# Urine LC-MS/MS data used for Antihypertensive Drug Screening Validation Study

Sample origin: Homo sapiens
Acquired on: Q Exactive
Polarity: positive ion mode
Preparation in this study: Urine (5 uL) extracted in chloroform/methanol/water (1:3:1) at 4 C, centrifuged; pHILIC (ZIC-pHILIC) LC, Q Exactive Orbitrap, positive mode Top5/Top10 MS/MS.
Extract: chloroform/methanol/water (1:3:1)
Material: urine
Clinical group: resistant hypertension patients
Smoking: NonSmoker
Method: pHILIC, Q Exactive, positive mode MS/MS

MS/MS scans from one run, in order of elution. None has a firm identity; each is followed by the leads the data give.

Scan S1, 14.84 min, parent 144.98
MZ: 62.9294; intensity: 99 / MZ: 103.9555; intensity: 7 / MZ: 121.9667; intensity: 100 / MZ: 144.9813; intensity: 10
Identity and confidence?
Reads as inorganic or metal-containing ion. Confidence 0.80.

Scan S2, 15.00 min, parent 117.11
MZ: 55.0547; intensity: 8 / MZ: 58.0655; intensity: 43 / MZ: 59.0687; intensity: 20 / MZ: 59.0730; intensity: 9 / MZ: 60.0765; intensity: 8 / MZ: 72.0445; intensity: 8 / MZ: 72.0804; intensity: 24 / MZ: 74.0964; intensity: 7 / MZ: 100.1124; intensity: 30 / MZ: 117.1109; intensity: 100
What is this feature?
The ion is C6H14NO+. The selected precursor is its M+1 isotope peak. Confidence 0.94.

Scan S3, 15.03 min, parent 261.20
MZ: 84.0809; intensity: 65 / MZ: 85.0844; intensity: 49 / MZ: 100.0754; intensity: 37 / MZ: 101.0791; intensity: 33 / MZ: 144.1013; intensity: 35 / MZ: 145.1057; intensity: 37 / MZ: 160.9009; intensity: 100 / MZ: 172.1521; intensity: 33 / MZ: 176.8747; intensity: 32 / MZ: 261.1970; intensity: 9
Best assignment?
Best ion formula, uncertain: C12H26N3O3+. The selected precursor is its M+1 isotope peak.

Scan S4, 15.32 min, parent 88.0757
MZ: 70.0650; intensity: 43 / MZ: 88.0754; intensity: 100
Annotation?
By mass alone: 70.0650 C4H8N+. Possible markers: 70.0650 (proline immonium).

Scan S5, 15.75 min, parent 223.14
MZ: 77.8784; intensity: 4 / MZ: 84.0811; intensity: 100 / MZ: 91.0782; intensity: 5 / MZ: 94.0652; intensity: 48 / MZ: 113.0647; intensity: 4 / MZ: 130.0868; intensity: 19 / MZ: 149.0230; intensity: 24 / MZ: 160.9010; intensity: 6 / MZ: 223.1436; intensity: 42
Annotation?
By mass alone: 84.0811 C5H10N+. Possible markers: 84.0811 (lysine or pipecolate immonium).

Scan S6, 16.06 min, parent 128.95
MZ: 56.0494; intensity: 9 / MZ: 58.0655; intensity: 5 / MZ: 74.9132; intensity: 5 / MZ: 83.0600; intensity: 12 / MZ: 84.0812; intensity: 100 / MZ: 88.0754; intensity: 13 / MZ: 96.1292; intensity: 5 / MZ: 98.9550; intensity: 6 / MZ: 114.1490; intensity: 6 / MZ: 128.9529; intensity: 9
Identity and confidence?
Not annotated.

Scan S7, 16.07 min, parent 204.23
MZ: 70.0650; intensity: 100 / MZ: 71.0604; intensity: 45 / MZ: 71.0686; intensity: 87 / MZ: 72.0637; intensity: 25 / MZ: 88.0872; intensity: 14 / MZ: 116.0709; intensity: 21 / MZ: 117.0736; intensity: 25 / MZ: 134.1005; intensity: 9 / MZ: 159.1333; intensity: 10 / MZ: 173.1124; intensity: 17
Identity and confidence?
Not annotated.

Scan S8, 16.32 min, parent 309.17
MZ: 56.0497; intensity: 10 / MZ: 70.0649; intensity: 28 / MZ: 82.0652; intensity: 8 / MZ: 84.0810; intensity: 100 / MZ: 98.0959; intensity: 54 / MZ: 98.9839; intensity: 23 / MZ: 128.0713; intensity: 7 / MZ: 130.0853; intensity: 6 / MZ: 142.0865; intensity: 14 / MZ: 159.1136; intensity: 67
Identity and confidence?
By mass alone: 142.0865 C7H12NO2+, 84.0810 C5H10N+, 82.0652 C5H8N+, 70.0649 C4H8N+, 56.0497 C3H6N+. Possible markers: 84.0810 (lysine or pipecolate immonium), 70.0649 (proline immonium).
